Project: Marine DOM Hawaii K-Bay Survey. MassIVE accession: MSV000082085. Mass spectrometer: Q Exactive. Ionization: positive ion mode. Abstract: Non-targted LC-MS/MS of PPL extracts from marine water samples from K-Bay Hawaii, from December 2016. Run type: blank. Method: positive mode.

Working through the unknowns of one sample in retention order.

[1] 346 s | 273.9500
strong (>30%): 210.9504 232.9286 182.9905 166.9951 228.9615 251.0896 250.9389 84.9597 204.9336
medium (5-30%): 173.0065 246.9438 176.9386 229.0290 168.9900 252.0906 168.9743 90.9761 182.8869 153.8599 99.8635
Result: Reads as inorganic or metal-containing ion. (p = 0.80)

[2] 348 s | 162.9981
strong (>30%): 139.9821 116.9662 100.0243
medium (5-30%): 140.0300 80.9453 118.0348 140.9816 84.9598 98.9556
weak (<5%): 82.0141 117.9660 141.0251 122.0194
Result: Reads as inorganic or metal-containing ion. This scan alone may not settle the call. (p = 0.78)

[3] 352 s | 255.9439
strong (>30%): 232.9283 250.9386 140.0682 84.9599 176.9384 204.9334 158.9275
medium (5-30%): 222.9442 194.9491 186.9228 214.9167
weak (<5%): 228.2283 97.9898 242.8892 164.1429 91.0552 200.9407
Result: Reads as inorganic or metal-containing ion. (p = 0.80)

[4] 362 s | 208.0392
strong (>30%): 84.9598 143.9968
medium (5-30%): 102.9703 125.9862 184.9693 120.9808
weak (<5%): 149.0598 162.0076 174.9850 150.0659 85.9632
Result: Likely calcium adduct ion: CaC7H10N3O2+. (p = 0.80)

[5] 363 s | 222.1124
strong (>30%): 222.1125 [C12H16NO3+ (precursor)] 199.9965 176.9807 119.0492 [C8H7O+ (C4H9NO2 lost)] 178.1227 [C11H16NO+ (CO2 lost)] 163.0391 [C9H7O3+ (C3H9N lost)]
medium (5-30%): 149.0232 [C8H5O3+ (C4H11N lost)] 91.0542 [C7H7+ (C5H9NO3 lost)] 135.0441 [C8H7O2+ (C4H9NO lost)] 163.0750 [C10H11O2+ (C2H5NO lost)] 194.9911
weak (<5%): 175.9847 120.0525 118.0411 177.0539 [C10H9O3+ (C2H7N lost)] 174.9848 158.9712 90.9770 179.1268 181.9863 164.0422 137.9072 96.8903 168.1973 78.8773
Result: Best ion formula, uncertain: C12H16NO3+. (p = 0.69)

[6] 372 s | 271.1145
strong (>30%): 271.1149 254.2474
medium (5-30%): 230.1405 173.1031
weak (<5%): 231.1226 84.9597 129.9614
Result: Ion formula C11H20NaO6+; adduct and structure open. Another ion of the same compound would help confirm this.

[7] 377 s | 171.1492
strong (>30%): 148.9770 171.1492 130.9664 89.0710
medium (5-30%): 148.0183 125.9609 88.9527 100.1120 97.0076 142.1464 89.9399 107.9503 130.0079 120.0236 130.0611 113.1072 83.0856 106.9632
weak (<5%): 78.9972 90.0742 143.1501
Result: Ion C9H19N2O+, likely [M+H]+ of C9H18N2O; structure open. Much of the strong signal is not assigned to this ion.

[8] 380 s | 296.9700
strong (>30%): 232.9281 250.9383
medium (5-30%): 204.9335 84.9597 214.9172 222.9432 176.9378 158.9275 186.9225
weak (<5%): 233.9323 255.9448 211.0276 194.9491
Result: Reads as inorganic or metal-containing ion. (p = 0.80)
